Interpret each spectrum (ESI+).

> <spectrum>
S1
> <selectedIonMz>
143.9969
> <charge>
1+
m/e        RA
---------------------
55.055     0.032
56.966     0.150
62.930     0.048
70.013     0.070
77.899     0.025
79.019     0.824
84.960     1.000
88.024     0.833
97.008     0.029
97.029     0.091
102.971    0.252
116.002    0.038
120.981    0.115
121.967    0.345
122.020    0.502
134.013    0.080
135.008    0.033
Small ions: 97.029 C5H5O2+, 79.019 C5H3O+. No formula scored well. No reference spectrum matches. RT = 366 s

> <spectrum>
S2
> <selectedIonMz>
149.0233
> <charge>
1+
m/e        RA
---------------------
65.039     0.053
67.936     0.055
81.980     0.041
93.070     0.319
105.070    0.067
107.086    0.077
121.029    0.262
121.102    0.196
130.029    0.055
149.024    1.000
Ion formula C8H5O3+; adduct and structure open. RT = 370 s

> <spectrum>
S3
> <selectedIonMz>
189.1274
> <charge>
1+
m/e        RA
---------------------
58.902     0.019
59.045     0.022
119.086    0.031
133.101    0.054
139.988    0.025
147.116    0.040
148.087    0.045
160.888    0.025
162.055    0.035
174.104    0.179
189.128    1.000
Tentative composition C13H17O+. Estimated probability 0.81. RT = 370 s.
Peaks:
  119.086 C9H11+ loss of C4H6O
  133.101 C10H13+ loss of C3H4O
  147.116 C11H15+ loss of C2H2O
  174.104 C12H14O+•
  189.128 precursor

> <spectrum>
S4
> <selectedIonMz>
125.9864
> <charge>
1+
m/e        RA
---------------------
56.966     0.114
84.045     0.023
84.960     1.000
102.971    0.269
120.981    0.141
Reads as calcium adduct ion (CaC3H4NO2+). Estimated probability 0.65. RT = 370 s

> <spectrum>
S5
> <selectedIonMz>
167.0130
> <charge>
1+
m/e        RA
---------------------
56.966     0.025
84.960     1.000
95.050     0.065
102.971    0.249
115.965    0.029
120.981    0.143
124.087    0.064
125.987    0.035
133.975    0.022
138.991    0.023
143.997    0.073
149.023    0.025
Likely inorganic or metal-containing ion. Estimated probability 0.80. RT = 375 s

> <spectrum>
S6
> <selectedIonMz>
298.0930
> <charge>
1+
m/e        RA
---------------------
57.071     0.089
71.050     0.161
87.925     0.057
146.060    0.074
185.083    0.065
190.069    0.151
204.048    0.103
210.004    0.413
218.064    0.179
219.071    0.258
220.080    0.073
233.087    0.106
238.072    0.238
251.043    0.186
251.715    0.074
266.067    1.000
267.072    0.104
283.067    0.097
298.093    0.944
Likely formula C14H19NO2S2 ([M+H]+, ion C14H20NO2S2+). Estimated probability 0.85. RT = 378 s.
Peaks:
  57.071 C4H9+
  71.050 C4H7O+
  146.060 C9H8NO+
  190.069 C11H12NS+
  204.048 C11H10NOS+ loss of C3H10OS
  210.004 C9H8NOS2+ loss of C5H12O
  218.064 C12H12NOS+ loss of C2H8OS
  219.071 C12H13NOS+•
  220.080 C12H14NOS+ loss of C2H6OS
  233.087 C13H15NOS+•
  238.072 C12H16NS2+ loss of C2H4O2
  251.043 C12H13NOS2+•
  266.067 C13H16NOS2+ loss of CH4O
  298.093 precursor

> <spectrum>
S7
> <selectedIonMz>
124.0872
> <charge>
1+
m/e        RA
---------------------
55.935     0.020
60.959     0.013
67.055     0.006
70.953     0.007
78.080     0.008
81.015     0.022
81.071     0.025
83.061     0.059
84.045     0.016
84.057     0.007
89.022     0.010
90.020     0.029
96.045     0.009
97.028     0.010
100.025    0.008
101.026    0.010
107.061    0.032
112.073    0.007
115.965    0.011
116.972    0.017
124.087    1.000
Tentative composition C6H10N3+. RT = 381 s

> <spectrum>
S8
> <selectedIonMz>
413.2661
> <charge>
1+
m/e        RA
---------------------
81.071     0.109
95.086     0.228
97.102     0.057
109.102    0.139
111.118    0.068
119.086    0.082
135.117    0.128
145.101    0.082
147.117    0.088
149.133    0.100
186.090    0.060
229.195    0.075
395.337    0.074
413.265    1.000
Tentative composition C24H38NaO4+. Estimated probability 0.75. RT = 388 s.
Peaks:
  81.071 C6H9+
  95.086 C7H11+
  97.102 C7H13+
  109.102 C8H13+
  111.118 C8H15+
  119.086 C9H11+
  135.117 C10H15+
  145.101 C11H13+
  147.117 C11H15+
  149.133 C11H17+
  229.195 C17H25+
  413.265 precursor

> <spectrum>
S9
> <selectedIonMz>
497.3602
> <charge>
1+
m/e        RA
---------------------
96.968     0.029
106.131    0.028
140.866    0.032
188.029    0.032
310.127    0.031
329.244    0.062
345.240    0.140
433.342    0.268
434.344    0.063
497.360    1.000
Tentative composition C30H50NaO4+. This scan alone may not settle the call. RT = 390 s

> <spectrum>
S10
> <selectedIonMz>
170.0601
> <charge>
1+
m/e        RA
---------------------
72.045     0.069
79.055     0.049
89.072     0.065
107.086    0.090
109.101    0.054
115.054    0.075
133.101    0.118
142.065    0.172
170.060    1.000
Tentative composition C11H8NO+. RT = 392 s

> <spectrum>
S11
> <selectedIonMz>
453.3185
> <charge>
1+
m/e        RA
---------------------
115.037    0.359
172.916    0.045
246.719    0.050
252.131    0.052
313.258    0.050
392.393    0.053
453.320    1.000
Likely formula C24H46O6 ([M+Na]+, ion C24H46NaO6+). Estimated probability 0.70. RT = 393 s.
Structure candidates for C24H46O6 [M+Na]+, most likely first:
  Sorbitan stearate, CCCCCCCCCCCCCCCCCC(=O)OCC(O)C1OCC(O)C1O, p=0.15
  not listed, p=0.85
Peaks:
  115.037 C3H8NaO3+
  453.320 precursor

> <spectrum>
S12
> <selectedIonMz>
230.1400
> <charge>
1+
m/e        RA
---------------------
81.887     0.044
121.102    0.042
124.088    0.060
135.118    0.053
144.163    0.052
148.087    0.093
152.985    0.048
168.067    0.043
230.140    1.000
Ion formula C12H16N5+; adduct and structure open. This scan alone may not settle the call. Estimated probability 0.98. RT = 396 s.
Peaks:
  121.102 C9H13+
  124.088 C6H10N3+
  148.087 C8H10N3+ loss of C4H6N2
  230.140 precursor

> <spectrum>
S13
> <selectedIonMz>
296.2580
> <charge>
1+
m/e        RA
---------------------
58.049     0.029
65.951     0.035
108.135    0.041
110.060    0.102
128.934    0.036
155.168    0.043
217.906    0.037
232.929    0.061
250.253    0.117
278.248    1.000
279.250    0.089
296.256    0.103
Likely formula C18H33NO2 ([M+H]+, ion C18H34NO2+). Estimated probability 0.82. RT = 400 s.
Peaks:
  110.060 C6H8NO+
  250.253 C17H32N+ loss of CH2O2
  278.248 C18H32NO+ loss of H2O
  296.256 precursor

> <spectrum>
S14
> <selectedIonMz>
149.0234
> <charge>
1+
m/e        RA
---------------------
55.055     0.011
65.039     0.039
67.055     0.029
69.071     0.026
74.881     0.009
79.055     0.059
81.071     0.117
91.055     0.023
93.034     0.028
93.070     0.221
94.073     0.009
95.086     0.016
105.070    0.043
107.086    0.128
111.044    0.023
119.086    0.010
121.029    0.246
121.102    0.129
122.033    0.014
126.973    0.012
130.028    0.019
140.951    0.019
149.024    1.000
Ion formula C8H5O3+; adduct and structure open. RT = 400 s

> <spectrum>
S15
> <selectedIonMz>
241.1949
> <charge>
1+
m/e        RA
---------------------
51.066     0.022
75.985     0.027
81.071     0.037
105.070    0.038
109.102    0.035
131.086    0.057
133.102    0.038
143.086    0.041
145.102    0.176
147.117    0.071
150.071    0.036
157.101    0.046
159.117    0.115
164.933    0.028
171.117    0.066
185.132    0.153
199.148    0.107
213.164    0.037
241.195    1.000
Likely formula C18H28O2 ([M+H-2H2O]+, ion C18H25+). Estimated probability 0.77. RT = 403 s.
Structure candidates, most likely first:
  19 norandrosterone, CC12CCC3C4CCC(O)CC4CCC3C1CCC2=O as [M+H-2H2O]+, p=0.12
  CC1=C2CCC3C4=C(CCC3C2CC1)CC(O)CC4 as [M+H-H2O]+, p=0.08
  CC12CCC3C4=C(CCCC4)CCC3C1CCC2=O as [M+H-H2O]+, p=0.03
  not listed, p=0.77
Peaks:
  81.071 C6H9+
  105.070 C8H9+
  109.102 C8H13+
  131.086 C10H11+
  133.102 C10H13+
  143.086 C11H11+ loss of C7H14
  145.102 C11H13+ loss of C7H12
  147.117 C11H15+ loss of C7H10
  157.101 C12H13+ loss of C6H12
  159.117 C12H15+ loss of C6H10
  171.117 C13H15+ loss of C5H10
  199.148 C15H19+ loss of C3H6
  213.164 C16H21+ loss of C2H4
  241.195 precursor

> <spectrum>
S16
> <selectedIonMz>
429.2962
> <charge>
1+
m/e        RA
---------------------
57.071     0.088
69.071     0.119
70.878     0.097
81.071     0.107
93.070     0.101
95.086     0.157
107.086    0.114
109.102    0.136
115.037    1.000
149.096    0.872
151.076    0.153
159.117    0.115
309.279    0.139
Small ions: 159.117 C12H15+, 109.102 C8H13+, 107.086 C8H11+, 95.086 C7H11+, 93.070 C7H9+. Formula candidates: C25H42NaO4+ (78% of fragment height). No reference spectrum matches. RT = 407 s

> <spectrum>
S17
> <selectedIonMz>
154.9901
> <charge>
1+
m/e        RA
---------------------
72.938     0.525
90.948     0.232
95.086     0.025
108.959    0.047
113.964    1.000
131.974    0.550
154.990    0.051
Likely inorganic or metal-containing ion. Estimated probability 0.80. RT = 407 s

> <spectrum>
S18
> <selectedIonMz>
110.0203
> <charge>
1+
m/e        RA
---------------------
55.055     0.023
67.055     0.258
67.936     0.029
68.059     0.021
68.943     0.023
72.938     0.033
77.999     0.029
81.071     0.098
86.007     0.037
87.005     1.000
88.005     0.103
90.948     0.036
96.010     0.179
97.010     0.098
No formula scored well. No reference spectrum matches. RT = 407 s

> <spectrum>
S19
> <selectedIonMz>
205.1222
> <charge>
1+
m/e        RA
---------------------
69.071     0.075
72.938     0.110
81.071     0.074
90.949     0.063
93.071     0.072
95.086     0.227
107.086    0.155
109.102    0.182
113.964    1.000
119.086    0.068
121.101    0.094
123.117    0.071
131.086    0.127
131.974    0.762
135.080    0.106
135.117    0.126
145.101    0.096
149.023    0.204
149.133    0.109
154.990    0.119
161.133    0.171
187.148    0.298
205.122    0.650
Tentative composition C13H17O2+. Some main peaks are unassigned, so the spectrum may be mixed. RT = 408 s

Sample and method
Organism or sample type: Rattus norvegicus
MS platform: Q Exactive
Preparation in this study: Feces extracted in 50% methanol with bead homogenization, lyophilized, resuspended in 50% MeOH with sulfadimethoxine. Plasma extracted in 80% methanol. Vanquish UHPLC, Kinetex C18 column, Q Exactive, positive mode.
Sleep: ad libitum
Strain: Sprague Dawley
Method: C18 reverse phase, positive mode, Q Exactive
Extract: methanol-water methanol-water (1:1)
Time: time point 4
Treatment: prebiotic diet (GOS and polydextrose)
Material: feces
Latitude and longitude as deposited: 42.06 N, 87.67 W
Project: ONR Primary - Stool and Plasma
Accession: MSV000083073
